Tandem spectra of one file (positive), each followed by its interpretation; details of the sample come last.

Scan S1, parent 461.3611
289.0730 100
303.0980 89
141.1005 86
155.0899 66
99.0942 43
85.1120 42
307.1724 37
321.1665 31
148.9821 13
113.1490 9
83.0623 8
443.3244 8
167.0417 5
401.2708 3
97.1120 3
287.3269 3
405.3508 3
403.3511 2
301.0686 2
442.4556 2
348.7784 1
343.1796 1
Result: Best ion formula, uncertain: C29H49O4+. A better scan would help confirm this. Some main peaks are unassigned, so the spectrum may be mixed. tR 1257 s.

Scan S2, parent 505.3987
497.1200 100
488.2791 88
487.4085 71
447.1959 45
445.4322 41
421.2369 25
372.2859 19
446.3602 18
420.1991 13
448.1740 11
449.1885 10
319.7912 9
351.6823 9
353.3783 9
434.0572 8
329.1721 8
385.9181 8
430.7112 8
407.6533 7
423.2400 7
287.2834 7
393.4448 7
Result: Best ion formula, uncertain: C30H53N2O4+. A better scan would help confirm this. Some main peaks are unassigned, so the spectrum may be mixed. tR 1176 s.

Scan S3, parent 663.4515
496.2682 100
552.3312 82
495.2650 44 C30H40O4P+
608.3941 23
551.3286 21 C34H48O4P+
440.2054 13
439.2016 8 C26H32O4P+
607.3901 3
Result: [M+H]+ of C42H63O4P, probably Tris(2,4-di-tert-butylphenyl)phosphate, CC(C)(C)c1ccc(OP(=O)(Oc2ccc(C(C)(C)C)cc2C(C)(C)C)Oc2ccc(C(C)(C)C)cc2C(C)(C)C)c(C(C)(C)C)c1. Likely class: Organic phosphoric acids and derivatives. Confidence 0.81. tR 1273 s.
Chance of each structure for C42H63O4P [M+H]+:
  81% Tris(2,4-di-tert-butylphenyl)phosphate, CC(C)(C)c1ccc(OP(=O)(Oc2ccc(C(C)(C)C)cc2C(C)(C)C)Oc2ccc(C(C)(C)C)cc2C(C)(C)C)c(C(C)(C)C)c1
  19% none of these

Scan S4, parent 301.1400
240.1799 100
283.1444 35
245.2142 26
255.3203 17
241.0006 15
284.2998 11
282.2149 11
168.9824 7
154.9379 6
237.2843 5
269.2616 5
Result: Composition C16H22NaO4+; not identified further. Another ion of the same compound would help confirm this. tR 1168 s.

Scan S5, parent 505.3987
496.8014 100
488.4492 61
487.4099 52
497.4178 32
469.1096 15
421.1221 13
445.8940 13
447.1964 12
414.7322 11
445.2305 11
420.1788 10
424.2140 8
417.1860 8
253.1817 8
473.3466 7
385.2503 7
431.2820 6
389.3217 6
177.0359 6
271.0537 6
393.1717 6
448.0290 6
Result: Best ion formula, uncertain: C30H53N2O4+. A better scan would help confirm this. Some main peaks are unassigned, so the spectrum may be mixed. tR 1293 s.

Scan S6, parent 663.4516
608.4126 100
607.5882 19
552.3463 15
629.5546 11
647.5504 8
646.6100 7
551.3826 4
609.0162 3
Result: [M+H]+ of C42H63O4P, probably Tris(2,4-di-tert-butylphenyl)phosphate, CC(C)(C)c1ccc(OP(=O)(Oc2ccc(C(C)(C)C)cc2C(C)(C)C)Oc2ccc(C(C)(C)C)cc2C(C)(C)C)c(C(C)(C)C)c1. Likely class: Organic phosphoric acids and derivatives. A better scan would help confirm this. Confidence 0.77. tR 1299 s.
Chance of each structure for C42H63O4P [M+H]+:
  77% Tris(2,4-di-tert-butylphenyl)phosphate, CC(C)(C)c1ccc(OP(=O)(Oc2ccc(C(C)(C)C)cc2C(C)(C)C)Oc2ccc(C(C)(C)C)cc2C(C)(C)C)c(C(C)(C)C)c1
  23% none of these

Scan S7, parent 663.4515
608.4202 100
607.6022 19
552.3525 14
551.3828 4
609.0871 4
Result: Composition C42H64O4P+; not identified further. A better scan would help confirm this. tR 1273 s.

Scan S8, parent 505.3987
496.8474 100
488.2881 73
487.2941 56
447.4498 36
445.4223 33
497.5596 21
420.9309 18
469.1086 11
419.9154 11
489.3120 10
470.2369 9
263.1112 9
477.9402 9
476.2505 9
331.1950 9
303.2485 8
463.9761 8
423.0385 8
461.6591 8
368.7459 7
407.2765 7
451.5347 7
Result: Best ion formula, uncertain: C30H53N2O4+. A better scan would help confirm this. Some main peaks are unassigned, so the spectrum may be mixed. tR 1164 s.

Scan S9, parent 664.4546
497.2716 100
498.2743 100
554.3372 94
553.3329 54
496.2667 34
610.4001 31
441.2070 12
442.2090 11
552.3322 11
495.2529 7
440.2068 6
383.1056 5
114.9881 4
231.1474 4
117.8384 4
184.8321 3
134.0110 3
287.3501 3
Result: Best ion formula, uncertain: C42H64O4P+. The selected precursor is its M+1 isotope peak. tR 1267 s.

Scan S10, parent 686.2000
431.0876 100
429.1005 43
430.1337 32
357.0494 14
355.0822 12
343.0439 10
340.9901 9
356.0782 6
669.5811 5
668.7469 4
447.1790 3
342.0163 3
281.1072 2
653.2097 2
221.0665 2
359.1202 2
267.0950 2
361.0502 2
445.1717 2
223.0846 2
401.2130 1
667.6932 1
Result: Likely siloxane background ion. A better scan would help confirm this. Confidence 0.93. tR 1306 s.

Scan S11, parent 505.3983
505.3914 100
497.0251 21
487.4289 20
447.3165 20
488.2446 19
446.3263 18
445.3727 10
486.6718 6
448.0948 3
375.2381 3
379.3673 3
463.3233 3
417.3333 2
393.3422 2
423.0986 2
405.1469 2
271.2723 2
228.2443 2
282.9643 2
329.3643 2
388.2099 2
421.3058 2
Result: Losses from the precursor: C3H9N to 446.3263. No confident formula. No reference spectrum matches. tR 1232 s.

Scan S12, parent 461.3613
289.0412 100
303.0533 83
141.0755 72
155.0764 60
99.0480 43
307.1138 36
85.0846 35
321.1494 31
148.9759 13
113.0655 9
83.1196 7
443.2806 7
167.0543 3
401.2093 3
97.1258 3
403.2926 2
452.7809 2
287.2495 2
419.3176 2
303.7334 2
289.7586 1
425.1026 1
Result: Best ion formula, uncertain: C29H49O4+. A better scan would help confirm this. Some main peaks are unassigned, so the spectrum may be mixed. tR 1183 s.

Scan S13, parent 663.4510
496.2684 100
552.3315 82
495.2655 43 C30H40O4P+
608.3943 25
551.3283 20 C34H48O4P+
440.2061 12
439.2026 8 C26H32O4P+
607.3898 3
Result: [M+H]+ of C42H63O4P, probably Tris(2,4-di-tert-butylphenyl)phosphate, CC(C)(C)c1ccc(OP(=O)(Oc2ccc(C(C)(C)C)cc2C(C)(C)C)Oc2ccc(C(C)(C)C)cc2C(C)(C)C)c(C(C)(C)C)c1. Likely class: Organic phosphoric acids and derivatives. Confidence 0.71. tR 1263 s.
Chance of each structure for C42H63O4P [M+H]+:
  71% Tris(2,4-di-tert-butylphenyl)phosphate, CC(C)(C)c1ccc(OP(=O)(Oc2ccc(C(C)(C)C)cc2C(C)(C)C)Oc2ccc(C(C)(C)C)cc2C(C)(C)C)c(C(C)(C)C)c1
  29% none of these

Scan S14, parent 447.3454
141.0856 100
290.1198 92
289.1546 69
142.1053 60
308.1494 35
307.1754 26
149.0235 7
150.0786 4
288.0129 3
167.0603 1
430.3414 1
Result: Best ion formula, uncertain: C28H47O4+. A better scan would help confirm this. Some main peaks are unassigned, so the spectrum may be mixed. tR 1250 s.

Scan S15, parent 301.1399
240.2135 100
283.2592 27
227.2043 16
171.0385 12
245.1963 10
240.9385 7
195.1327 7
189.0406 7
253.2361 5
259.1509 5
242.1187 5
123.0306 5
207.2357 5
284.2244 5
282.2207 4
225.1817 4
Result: Composition C16H22NaO4+; not identified further. Another ion of the same compound would help confirm this. tR 1256 s.

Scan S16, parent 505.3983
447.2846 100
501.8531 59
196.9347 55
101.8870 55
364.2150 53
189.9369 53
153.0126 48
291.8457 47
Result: Best ion formula, uncertain: C30H53N2O4+. A better scan would help confirm this. Some main peaks are unassigned, so the spectrum may be mixed. tR 1252 s.

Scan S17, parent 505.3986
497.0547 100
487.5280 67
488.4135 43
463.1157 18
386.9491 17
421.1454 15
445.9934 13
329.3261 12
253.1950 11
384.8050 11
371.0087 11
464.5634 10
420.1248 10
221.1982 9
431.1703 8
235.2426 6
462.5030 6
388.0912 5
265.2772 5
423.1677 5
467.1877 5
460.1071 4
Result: Best ion formula, uncertain: C30H53N2O4+. A better scan would help confirm this. Some main peaks are unassigned, so the spectrum may be mixed. tR 1196 s.

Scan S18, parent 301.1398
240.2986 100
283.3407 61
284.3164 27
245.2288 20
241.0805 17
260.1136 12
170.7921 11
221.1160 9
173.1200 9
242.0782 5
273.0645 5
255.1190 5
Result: Best ion formula, uncertain: C16H22NaO4+. A better scan would help confirm this. tR 1279 s.

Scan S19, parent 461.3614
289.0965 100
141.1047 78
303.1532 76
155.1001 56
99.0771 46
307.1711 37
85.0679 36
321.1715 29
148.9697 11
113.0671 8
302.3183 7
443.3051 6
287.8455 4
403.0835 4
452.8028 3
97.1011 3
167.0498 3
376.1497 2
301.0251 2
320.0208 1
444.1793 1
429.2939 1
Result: Composition C29H49O4+; not identified further. A better scan would help confirm this. Some main peaks are unassigned, so the spectrum may be mixed. tR 1156 s.

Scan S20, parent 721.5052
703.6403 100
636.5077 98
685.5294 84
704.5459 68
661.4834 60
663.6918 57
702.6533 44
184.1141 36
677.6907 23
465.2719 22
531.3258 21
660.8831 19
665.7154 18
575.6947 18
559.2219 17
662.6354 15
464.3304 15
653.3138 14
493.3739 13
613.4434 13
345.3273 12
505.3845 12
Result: Losses from the precursor: HCl to 685.5294, C2H4O2 to 661.4834. No confident formula. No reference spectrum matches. tR 1307 s.

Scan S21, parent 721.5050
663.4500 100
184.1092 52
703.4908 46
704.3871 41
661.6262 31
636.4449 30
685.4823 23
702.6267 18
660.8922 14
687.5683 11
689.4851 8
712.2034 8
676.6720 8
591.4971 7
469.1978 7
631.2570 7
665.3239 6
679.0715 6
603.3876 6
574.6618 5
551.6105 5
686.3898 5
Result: Losses from the precursor: H2O to 703.4908, 2 H2O to 685.4823. No confident formula. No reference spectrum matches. tR 1297 s.

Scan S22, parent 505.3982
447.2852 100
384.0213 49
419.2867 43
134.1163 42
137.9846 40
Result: Best ion formula, uncertain: C30H53N2O4+. A better scan would help confirm this. tR 1243 s.

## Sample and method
Instrument: LTQ Velos ETD
Run type: pooled QC
Method: LC-MS/MS lipidomics, positive mode
Data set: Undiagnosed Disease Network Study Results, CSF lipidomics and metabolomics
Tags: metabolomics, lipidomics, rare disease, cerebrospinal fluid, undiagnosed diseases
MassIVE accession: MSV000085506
